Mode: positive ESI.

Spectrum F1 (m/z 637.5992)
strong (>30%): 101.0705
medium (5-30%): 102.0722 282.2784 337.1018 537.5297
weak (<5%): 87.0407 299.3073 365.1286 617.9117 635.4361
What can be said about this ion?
Likely inorganic or metal-containing ion. This scan alone may not settle the call. RT 628 s.

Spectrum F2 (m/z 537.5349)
strong (>30%): 282.2794 [C18H36NO+] 537.5358 [C34H69N2O2+ precursor]
medium (5-30%): 281.2936 [C18H37N2+] 283.2830 299.3057 [C18H39N2O+]
weak (<5%): 254.2499 284.2845 300.3106 310.3050
Identity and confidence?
Tentatively N-[2-(hexadecanoylamino)ethyl]hexadecanamide, CCCCCCCCCCCCCCCC(=O)NCCNC(=O)CCCCCCCCCCCCCCC or a related isomer (C34H68N2O2, [M+H]+). RT 628 s.
Structure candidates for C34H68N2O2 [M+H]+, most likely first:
- N-[2-(hexadecanoylamino)ethyl]hexadecanamide, CCCCCCCCCCCCCCCC(=O)NCCNC(=O)CCCCCCCCCCCCCCC: 0.68
- none of these: 0.32

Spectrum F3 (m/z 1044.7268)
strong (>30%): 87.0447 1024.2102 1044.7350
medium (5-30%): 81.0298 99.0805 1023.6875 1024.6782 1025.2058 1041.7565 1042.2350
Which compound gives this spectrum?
Fragments with one fitting formula: 99.0805 C6H11O+, 87.0447 C4H7O2+. No confident formula. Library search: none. RT 630 s.

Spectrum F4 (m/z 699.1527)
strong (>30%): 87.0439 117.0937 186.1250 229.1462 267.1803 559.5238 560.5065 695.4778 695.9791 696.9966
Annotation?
Fragments with one fitting formula: 87.0439 C4H7O2+. No confident formula. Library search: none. RT 631 s.

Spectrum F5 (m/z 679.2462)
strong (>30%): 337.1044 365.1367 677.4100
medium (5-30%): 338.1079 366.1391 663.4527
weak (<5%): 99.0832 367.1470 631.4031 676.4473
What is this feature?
Tentative composition C35H35N8O5S+. This scan alone may not settle the call. RT 633 s.
Structure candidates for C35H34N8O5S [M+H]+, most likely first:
- [C-]#[N+]C(=Cc1cc2c(s1)-c1ccc(N(C)CCOC(=O)NCc3ccc(COc4nc(N)nc5nc[nH]c45)cc3)cc1C2(C)C)C(=O)OC: 0.13
- COC(=O)C(C#N)=Cc1cc2c(s1)-c1ccc(N(C)CCOC(=O)NCc3ccc(COc4nc(N)nc5nc[nH]c45)cc3)cc1C2(C)C: 0.06
- none of these: 0.81

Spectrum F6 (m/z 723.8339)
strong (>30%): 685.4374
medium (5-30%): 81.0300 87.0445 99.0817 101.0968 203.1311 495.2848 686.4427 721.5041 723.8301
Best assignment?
Fragments with one fitting formula: 101.0968 C6H13O+, 87.0445 C4H7O2+. No confident formula. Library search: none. RT 637 s.

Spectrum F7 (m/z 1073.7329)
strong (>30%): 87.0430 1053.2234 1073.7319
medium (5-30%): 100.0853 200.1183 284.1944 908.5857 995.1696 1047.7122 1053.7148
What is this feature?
Fragments with one fitting formula: 87.0430 C4H7O2+. No confident formula. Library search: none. RT 641 s.

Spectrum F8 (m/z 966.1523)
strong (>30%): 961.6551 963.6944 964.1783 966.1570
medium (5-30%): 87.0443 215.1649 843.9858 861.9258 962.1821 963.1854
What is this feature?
Fragments with one fitting formula: 87.0443 C4H7O2+. No confident formula. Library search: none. RT 641 s.

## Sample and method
Acquired on: maXis
This injection: run type: blank
Study: Danone fermentation study
